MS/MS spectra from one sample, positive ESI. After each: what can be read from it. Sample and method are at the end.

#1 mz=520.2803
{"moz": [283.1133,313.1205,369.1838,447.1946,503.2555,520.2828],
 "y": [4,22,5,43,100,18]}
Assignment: Mass differences fit NH3 to 503.2555. Tentative formulas, best first: C30H38N3O5+ 0.90. Assuming C30H38N3O5+: assigned ions: 503.2555 C30H35N2O5+, 447.1946 C26H27N2O5+, 313.1205 C17H17N2O4+, 283.1133 C21H15O+. It comes off at 2.0 min.

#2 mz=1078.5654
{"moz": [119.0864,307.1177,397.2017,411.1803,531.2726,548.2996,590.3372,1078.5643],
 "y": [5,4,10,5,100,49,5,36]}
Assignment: Best ion formula, uncertain: C66H80NO12+. This ion alone may not settle the call. Much of the strong signal is not assigned to this ion. It comes off at 2.1 min.

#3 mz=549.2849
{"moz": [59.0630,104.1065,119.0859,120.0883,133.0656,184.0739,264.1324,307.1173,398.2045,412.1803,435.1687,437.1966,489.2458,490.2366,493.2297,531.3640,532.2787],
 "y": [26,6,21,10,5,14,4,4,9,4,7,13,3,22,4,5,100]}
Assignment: By mass alone: 119.0859 C9H11+, 104.1065 C5H14NO+. It comes off at 1.9 min.

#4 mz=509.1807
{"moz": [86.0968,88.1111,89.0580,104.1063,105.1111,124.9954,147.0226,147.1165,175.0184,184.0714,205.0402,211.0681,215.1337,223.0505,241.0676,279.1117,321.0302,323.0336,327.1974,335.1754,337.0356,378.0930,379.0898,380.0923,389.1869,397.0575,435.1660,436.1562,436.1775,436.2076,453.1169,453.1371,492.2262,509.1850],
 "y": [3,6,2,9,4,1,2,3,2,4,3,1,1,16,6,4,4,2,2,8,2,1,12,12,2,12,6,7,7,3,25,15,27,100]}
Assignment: By mass alone: 147.1165 C11H15+, 104.1063 C5H14NO+, 86.0968 C5H12N+. Possible markers: 104.1063 (choline). It comes off at 2.0 min.

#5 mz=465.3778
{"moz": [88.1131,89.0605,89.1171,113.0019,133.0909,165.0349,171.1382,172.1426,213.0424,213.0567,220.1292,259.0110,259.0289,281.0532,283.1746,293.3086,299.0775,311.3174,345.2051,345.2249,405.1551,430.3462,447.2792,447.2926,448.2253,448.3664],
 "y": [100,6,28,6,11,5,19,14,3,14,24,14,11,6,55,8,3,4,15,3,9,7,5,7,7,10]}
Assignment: Best ion formula, uncertain: C25H53O7+. This ion alone may not settle the call. It comes off at 2.1 min.

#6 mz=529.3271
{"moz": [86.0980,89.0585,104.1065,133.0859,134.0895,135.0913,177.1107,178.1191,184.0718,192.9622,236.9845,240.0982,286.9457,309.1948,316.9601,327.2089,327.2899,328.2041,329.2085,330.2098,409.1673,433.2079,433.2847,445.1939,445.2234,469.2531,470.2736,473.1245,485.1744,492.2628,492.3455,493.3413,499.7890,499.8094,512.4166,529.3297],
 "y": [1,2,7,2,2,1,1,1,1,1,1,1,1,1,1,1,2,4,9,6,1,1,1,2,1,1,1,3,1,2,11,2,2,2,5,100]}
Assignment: Best ion formula, uncertain: C26H51NaO7P+. This ion alone may not settle the call. It comes off at 2.0 min.

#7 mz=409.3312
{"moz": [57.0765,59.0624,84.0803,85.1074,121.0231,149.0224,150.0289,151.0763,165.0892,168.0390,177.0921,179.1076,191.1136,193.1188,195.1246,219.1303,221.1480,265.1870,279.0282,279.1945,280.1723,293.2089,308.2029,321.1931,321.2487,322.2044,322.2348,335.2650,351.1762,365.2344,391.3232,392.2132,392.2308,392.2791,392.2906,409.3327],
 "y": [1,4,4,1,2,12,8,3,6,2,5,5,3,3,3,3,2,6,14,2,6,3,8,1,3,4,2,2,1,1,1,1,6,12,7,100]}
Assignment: Mass differences fit H2O to 391.3232. By mass alone: 151.0763 C9H11O2+, 84.0803 C5H10N+. Possible markers: 84.0803 (lysine or pipecolate immonium). It comes off at 1.9 min.

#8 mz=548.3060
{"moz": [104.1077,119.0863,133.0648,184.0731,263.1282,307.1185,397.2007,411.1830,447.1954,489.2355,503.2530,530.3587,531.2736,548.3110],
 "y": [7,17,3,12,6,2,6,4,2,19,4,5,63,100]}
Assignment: Mass differences fit C3H9N to 489.2355. By mass alone: 119.0863 C9H11+, 104.1077 C5H14NO+. It comes off at 1.9 min.

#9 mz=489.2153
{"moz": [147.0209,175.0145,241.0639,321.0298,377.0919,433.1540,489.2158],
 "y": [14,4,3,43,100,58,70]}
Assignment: Best ion formula, uncertain: C23H39O7P2+. This ion alone may not settle the call. Confidence 0.79. It comes off at 2.0 min.
Annotated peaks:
  147.0209 = C5H8O3P+
  321.0298 = C11H15O7P2+
  377.0919 = C15H23O7P2+
  433.1540 = C19H31O7P2+ loss of C4H8
  489.2158 = C23H39O7P2+ precursor

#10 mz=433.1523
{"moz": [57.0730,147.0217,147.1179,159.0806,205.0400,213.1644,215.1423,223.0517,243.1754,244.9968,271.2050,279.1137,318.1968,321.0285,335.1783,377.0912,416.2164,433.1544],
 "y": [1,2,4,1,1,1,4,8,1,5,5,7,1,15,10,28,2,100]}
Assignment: Mass differences fit C4H8 to 377.0912, H3PO4 to 335.1783. By mass alone: 147.1179 C11H15+. Tentative formulas, best first: C24H27NaO4P+ 0.11. It comes off at 2.0 min.

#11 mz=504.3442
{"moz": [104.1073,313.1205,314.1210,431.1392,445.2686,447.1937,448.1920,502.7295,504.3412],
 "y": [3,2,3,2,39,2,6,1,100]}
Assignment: Best ion formula, uncertain: C24H52NNaO6P+. Confidence 0.62. It comes off at 1.9 min.
Annotated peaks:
  104.1073 = C5H14NO+
  445.2686 = C21H43NaO6P+ loss of C3H9N
  504.3412 = C24H52NNaO6P+ precursor

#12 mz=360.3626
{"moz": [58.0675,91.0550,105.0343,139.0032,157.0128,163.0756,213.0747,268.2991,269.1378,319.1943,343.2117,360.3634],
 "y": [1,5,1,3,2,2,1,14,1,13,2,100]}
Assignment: Cetalkonium, CCCCCCCCCCCCCCCC[N+](C)(C)Cc1ccccc1 or a close isomer (C25H46N, [M]+). It comes off at 1.9 min.

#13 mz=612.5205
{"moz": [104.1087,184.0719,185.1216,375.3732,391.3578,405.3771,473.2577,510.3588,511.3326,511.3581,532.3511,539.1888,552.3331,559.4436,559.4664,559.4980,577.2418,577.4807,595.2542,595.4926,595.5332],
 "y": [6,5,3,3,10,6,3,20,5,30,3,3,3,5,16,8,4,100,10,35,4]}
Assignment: Ion C36H70NO6+, likely [M+NH4]+ of C36H66O6; structure open. A better scan would help confirm this. Confidence 0.77. It comes off at 2.0 min.
Annotated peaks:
  391.3578 = C26H47O2+
  577.4807 = C36H65O5+ loss of H2O + NH3
  595.4926 = C36H67O6+ loss of NH3

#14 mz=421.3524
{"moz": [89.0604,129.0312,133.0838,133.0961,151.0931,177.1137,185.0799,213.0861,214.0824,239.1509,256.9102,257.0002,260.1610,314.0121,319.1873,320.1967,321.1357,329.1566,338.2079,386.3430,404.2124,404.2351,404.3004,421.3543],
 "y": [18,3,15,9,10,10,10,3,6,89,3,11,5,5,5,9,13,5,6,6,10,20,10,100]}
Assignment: Best ion formula, uncertain: C23H49O6+. A better scan would help confirm this. It comes off at 2.1 min.

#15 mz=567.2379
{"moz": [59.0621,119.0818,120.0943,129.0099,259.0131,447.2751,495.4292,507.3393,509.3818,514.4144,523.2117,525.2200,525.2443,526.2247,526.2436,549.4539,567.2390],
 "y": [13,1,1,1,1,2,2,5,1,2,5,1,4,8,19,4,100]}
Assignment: Best ion formula, uncertain: C26H40NaO12+. A better scan would help confirm this. It comes off at 2.0 min.

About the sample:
Species: Homo sapiens
Sample: treatment: peak exercise; clinical group: scleroderma, high risk, normal pulmonary pressures; method: reversed-phase LC-MS, positive mode, QTOF; material: plasma
Title: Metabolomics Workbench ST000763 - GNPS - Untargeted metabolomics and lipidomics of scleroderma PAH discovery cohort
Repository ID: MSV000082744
